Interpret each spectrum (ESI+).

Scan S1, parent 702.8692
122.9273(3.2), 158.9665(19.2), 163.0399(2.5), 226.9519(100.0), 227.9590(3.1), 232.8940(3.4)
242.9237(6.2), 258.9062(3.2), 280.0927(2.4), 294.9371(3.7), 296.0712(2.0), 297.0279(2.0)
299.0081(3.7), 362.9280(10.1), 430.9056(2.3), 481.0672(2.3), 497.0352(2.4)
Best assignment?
Reads as salt cluster ion (C10O10F15Na6+). Observed at 27 s.

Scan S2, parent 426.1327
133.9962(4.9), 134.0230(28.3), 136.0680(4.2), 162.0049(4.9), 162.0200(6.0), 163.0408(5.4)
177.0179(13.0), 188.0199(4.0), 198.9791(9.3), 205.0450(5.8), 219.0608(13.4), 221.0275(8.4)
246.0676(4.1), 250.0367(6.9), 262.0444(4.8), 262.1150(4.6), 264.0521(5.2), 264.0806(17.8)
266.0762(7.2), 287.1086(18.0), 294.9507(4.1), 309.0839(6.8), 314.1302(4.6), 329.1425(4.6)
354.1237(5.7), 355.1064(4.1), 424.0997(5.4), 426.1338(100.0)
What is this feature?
Losses from the precursor: C6H10O5 to 264.0806. Tentative formulas, best first: C18H24N3O7S+, score 0.10. Observed at 43 s.

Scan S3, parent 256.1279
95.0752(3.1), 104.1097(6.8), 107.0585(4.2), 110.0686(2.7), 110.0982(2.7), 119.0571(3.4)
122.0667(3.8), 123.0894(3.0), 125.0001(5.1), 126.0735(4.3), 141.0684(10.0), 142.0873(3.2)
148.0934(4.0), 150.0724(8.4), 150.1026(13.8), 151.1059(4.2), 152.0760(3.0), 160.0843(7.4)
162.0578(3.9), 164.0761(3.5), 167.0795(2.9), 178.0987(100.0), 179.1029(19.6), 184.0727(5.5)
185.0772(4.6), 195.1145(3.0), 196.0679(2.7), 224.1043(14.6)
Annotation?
Losses from the precursor: CH4O to 224.1043. Tentative formulas, best first: C11H18N3O4+, score 0.22. Observed at 59 s.

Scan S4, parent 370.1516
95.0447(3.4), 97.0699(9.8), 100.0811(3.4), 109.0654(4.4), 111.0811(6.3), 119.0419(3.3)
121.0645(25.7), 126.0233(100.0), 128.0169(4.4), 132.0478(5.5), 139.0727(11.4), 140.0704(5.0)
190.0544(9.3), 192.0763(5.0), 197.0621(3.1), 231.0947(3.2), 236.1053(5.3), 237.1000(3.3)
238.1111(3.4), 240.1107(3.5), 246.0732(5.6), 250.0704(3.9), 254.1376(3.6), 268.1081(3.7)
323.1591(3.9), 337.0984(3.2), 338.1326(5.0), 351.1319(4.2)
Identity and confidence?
Ion formula probably C17H24NO8+. A better scan would help confirm this. Some main peaks are unassigned, so the spectrum may be mixed. Observed at 81 s.

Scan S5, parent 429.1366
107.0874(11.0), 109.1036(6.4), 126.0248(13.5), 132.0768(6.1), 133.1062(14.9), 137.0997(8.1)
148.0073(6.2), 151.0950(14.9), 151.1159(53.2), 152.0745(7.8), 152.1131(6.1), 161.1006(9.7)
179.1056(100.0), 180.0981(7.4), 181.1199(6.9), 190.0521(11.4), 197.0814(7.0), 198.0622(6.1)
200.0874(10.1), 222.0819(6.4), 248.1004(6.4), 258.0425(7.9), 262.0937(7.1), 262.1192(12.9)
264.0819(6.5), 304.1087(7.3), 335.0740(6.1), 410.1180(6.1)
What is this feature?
Small ions: 107.0874 C8H11+. Tentative formulas, best first: C22H20F3N4S+, score 0.20. Observed at 82 s.

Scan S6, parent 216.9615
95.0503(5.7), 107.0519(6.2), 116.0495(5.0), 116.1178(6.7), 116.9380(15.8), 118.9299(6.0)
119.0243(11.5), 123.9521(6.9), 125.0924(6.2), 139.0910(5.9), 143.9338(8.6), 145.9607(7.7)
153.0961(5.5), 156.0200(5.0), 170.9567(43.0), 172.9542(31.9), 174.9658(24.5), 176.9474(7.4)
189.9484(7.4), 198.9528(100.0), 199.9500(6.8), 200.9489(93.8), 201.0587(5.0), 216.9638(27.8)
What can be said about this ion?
C6H6BrN2O2+; most likely C6H5BrN2O2 as [M+H]+. No structure assigned. Observed at 109 s.

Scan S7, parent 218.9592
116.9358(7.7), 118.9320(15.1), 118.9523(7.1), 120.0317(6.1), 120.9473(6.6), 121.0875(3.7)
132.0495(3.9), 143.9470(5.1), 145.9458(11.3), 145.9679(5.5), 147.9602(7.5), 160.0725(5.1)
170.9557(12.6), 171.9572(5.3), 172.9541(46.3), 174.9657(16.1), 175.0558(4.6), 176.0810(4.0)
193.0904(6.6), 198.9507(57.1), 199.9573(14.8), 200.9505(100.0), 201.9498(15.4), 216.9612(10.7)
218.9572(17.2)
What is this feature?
Reads as inorganic or metal-containing ion. Observed at 110 s.

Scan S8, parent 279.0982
105.0732(8.9), 106.0684(7.8), 126.0252(7.2), 134.0636(10.7), 144.0829(6.1), 147.0624(8.5)
147.0823(10.3) <C10H11O+>, 159.0888(8.1), 161.0964(16.7) <C11H13O+>, 162.0589(22.1), 163.0713(5.4) <C5H11N2O4+>, 169.0896(6.2)
177.0896(9.7), 178.0765(6.5), 187.0898(17.6), 201.0625(7.0), 203.0827(5.6) <C11H11N2O2+ (C2H4O3 lost)>, 205.0938(6.7)
215.0809(100.0) <C12H11N2O2+ (CH2O2 + H2O lost)>, 216.0772(20.6), 232.1105(5.4), 233.0894(5.9), 233.1328(5.9), 234.0915(5.9)
238.1030(6.2), 243.0444(7.7), 243.0753(57.0) <C13H11N2O3+ (2 H2O lost)>, 244.0698(10.7)
What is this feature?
Ion formula probably C13H15N2O5+. A better scan would help confirm this. Observed at 142 s.

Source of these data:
Source given for the study: animalia
Mass spectrometer: maXis
Preparation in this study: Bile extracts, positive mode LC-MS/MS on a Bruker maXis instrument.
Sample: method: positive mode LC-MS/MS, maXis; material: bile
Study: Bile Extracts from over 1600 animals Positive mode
Tags: Bile Acids, Animals, Bile Salts
